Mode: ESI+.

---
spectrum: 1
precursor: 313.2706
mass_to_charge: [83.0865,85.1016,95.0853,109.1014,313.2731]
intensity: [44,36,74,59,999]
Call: The ion is C19H37O3+. Retention time: 14.4 min.

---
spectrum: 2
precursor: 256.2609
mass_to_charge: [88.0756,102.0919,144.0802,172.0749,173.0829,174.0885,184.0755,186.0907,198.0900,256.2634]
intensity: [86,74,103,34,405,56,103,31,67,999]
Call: Ion formula probably C16H34NO+. Retention time: 14.5 min.

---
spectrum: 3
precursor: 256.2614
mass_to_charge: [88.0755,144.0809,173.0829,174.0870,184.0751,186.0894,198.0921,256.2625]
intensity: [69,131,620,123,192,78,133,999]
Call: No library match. No formula scored well. Fragments with one fitting formula: 88.0755 C4H10NO+. Retention time: 14.5 min.

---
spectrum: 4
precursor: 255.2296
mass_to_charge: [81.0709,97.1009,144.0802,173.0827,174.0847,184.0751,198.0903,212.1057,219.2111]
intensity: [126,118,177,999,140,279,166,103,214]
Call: Ion formula probably C16H31O2+. Some main peaks are unassigned, so the spectrum may be mixed. Retention time: 14.5 min.

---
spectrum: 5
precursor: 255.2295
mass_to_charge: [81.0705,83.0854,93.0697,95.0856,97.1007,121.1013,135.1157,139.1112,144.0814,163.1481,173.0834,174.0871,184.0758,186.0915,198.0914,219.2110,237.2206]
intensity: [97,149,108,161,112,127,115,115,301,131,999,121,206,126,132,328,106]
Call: C16H31O2+; most likely C16H30O2 as [M+H]+. No structure assigned. Some main peaks are unassigned, so the spectrum may be mixed. Retention time: 14.5 min.

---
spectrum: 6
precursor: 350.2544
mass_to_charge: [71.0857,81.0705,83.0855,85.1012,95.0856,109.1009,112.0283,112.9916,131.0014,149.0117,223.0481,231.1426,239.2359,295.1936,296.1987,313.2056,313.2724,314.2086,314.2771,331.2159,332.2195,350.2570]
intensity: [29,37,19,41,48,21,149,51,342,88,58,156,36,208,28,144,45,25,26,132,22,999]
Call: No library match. No formula scored well. Fragments with one fitting formula: 109.1009 C8H13+, 95.0856 C7H11+, 85.1012 C6H13+, 83.0855 C6H11+, 71.0857 C5H11+. Retention time: 14.7 min.

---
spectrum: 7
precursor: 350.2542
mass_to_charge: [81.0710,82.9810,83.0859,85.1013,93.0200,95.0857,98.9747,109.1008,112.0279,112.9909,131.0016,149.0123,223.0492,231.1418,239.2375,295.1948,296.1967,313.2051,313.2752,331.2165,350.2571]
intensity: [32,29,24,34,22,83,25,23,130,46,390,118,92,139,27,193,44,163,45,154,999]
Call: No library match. No formula scored well. Fragments with one fitting formula: 109.1008 C8H13+, 95.0857 C7H11+, 85.1013 C6H13+, 83.0859 C6H11+. Retention time: 14.7 min.

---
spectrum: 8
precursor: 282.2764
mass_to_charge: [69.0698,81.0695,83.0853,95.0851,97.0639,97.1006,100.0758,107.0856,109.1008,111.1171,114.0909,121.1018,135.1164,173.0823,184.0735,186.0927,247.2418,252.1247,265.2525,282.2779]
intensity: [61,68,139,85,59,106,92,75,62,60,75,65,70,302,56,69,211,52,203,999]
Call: The ion is C18H36NO+. Retention time: 14.7 min.

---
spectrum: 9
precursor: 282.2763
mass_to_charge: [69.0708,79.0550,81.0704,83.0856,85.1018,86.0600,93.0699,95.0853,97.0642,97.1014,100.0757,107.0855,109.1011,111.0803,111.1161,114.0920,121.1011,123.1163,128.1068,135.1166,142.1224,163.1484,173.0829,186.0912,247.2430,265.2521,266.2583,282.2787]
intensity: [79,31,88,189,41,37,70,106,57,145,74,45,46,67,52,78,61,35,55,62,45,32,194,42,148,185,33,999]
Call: The ion is C18H36NO+. Class: Fatty Acyls. Retention time: 14.8 min.

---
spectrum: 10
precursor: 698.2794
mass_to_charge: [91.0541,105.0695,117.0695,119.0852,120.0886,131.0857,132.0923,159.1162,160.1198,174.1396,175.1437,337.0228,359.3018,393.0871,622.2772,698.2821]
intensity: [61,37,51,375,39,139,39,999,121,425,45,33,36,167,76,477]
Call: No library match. No formula scored well. Fragments with one fitting formula: 159.1162 C12H15+, 131.0857 C10H11+, 119.0852 C9H11+, 117.0695 C9H9+, 91.0541 C7H7+. Retention time: 15.2 min.

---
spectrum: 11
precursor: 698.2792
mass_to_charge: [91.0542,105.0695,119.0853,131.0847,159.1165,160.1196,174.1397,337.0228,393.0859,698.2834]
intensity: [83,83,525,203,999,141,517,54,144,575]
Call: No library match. No formula scored well. Fragments with one fitting formula: 159.1165 C12H15+, 119.0853 C9H11+, 105.0695 C8H9+, 91.0542 C7H7+. Retention time: 15.2 min.

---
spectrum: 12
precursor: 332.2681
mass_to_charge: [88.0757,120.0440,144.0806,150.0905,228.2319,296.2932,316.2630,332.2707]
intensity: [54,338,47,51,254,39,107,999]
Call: Ion formula probably C19H39ClNO+. This scan alone may not settle the call. Retention time: 15.4 min.

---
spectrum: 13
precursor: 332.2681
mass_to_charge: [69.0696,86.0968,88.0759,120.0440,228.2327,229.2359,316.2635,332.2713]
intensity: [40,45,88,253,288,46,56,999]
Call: C19H39ClNO+; most likely C19H38ClNO as [M+H]+. No structure assigned. This scan alone may not settle the call. Retention time: 15.4 min.

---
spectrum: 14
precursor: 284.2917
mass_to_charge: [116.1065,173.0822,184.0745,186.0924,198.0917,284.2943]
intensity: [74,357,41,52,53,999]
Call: The ion is C18H38NO+. Retention time: 15.5 min.

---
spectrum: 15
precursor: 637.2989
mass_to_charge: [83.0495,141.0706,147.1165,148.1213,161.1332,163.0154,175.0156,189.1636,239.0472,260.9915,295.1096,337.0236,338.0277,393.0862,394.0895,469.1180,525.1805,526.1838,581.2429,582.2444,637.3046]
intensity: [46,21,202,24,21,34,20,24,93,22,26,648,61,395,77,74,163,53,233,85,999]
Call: Ion formula probably C33H51O8P2+. Retention time: 15.7 min.
Candidates for C33H50O8P2 [M+H]+, with the chance of each: 0.47 CC(C)(C)c1ccc(OP2(=O)OCC3(CO2)COP(=O)(Oc2ccc(C(C)(C)C)cc2C(C)(C)C)OC3)c(C(C)(C)C)c1 | 0.53 none of these

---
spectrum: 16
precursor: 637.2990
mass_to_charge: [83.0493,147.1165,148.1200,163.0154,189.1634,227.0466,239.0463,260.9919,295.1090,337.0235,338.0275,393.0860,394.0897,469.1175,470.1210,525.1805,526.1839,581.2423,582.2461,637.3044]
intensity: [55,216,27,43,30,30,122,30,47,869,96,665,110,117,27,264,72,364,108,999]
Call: Ion formula probably C33H51O8P2+. Retention time: 15.7 min.
Candidates for C33H50O8P2 [M+H]+, with the chance of each: 0.47 CC(C)(C)c1ccc(OP2(=O)OCC3(CO2)COP(=O)(Oc2ccc(C(C)(C)C)cc2C(C)(C)C)OC3)c(C(C)(C)C)c1 | 0.53 none of these

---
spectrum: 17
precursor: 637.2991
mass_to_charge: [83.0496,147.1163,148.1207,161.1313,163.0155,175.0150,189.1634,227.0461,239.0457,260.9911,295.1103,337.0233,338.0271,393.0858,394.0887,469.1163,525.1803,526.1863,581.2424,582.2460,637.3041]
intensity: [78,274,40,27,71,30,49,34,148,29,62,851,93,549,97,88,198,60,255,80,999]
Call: C33H51O8P2+; most likely C33H50O8P2 as [M+H]+. No structure assigned. Retention time: 15.9 min.
Candidates for C33H50O8P2 [M+H]+, with the chance of each: 0.48 CC(C)(C)c1ccc(OP2(=O)OCC3(CO2)COP(=O)(Oc2ccc(C(C)(C)C)cc2C(C)(C)C)OC3)c(C(C)(C)C)c1 | 0.52 none of these

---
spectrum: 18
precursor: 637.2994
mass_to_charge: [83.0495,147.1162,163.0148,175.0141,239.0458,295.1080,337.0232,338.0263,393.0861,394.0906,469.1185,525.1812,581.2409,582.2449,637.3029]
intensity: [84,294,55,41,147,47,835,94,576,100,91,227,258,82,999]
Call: C33H51O8P2+; most likely C33H50O8P2 as [M+H]+. No structure assigned. Retention time: 15.9 min.
Candidates for C33H50O8P2 [M+H]+, with the chance of each: 0.48 CC(C)(C)c1ccc(OP2(=O)OCC3(CO2)COP(=O)(Oc2ccc(C(C)(C)C)cc2C(C)(C)C)OC3)c(C(C)(C)C)c1 | 0.52 none of these

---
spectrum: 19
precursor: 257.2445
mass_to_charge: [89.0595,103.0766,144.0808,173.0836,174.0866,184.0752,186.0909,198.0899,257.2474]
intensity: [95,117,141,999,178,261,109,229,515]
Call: Ion formula probably C16H33O2+. Retention time: 16.0 min.

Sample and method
Source: Burkholderia
Acquired on: impact
Medium: LB
Time: 48 h
Extract: ethyl acetate
Study: Burkholderia trimethoprim LB
Keywords: Burkholderia, Trimethoprim
